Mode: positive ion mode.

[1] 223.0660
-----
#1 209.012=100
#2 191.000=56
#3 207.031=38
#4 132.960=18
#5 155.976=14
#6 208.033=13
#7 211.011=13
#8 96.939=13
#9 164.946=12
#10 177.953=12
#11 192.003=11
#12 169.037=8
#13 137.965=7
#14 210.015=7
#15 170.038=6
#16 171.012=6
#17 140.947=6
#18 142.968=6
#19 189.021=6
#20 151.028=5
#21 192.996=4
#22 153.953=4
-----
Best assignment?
Reads as iron adduct ion (FeC10H17NO+). Retention 13.6 min.

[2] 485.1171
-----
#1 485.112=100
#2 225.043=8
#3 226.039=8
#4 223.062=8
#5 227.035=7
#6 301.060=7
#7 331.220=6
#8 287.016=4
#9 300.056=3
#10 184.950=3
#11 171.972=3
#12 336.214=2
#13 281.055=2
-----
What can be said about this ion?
Ion formula probably C23H21F3N2NaO3S+. Another ion of the same compound would help confirm this. Retention 10.5 min.

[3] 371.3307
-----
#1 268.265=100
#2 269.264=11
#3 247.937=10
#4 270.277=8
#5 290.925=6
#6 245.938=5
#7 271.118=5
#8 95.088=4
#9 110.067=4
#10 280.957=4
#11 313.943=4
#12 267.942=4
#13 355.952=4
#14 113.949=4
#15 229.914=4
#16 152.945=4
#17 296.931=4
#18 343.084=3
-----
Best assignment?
Ion formula probably C21H43N2O3+. A better scan would help confirm this. Retention 5.9 min.
Peak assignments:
- 268.265 C17H34NO+ loss of C4H9NO2
- 270.277 C17H36NO+ loss of C4H7NO2

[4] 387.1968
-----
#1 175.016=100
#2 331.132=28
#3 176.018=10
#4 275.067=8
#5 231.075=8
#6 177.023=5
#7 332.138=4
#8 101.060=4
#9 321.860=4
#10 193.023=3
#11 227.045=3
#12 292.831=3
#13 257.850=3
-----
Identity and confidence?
Ion formula probably C19H32O6P+. Retention 6.0 min.
Peak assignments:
- 275.067 C11H16O6P+ loss of C8H16
- 331.132 C15H24O6P+ loss of C4H8
Candidates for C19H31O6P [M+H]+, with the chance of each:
- CC(C)(C)c1ccc(OP2(=O)OCC(CO)(CO)CO2)c(C(C)(C)C)c1 (in silico): 18%
- not listed: 82%

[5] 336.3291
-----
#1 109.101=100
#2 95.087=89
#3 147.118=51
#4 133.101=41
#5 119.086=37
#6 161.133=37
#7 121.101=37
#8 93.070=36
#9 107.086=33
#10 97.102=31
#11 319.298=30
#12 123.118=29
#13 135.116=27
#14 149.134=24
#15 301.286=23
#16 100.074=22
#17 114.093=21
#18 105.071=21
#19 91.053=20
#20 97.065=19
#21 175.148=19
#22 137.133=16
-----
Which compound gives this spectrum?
Ion formula probably C22H42NO+. Retention 10.0 min.
Peak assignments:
- 91.053 C7H7+
- 93.070 C7H9+
- 95.087 C7H11+
- 97.065 C6H9O+
- 97.102 C7H13+
- 100.074 C5H10NO+
- 105.071 C8H9+
- 107.086 C8H11+
- 109.101 C8H13+
- 119.086 C9H11+
- 121.101 C9H13+
- 123.118 C9H15+
- 133.101 C10H13+
- 135.116 C10H15+
- 137.133 C10H17+ loss of C12H25NO
- 147.118 C11H15+ loss of C11H27NO
- 149.134 C11H17+ loss of C11H25NO
- 161.133 C12H17+ loss of C10H25NO
- 175.148 C13H19+ loss of C9H23NO
- 301.286 C22H37+ loss of H2O + NH3
- 319.298 C22H39O+ loss of NH3

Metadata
MS platform: maXis
Study design: Benchmark dataset of defined mixtures of four extracts (NIST human serum, two human fecal samples, tomato seedling) at different ratios, run in triplicate. Three chromatographic conditions were run on a qTOF to test ordination methods.
Sample metadata: run type: blank
Title: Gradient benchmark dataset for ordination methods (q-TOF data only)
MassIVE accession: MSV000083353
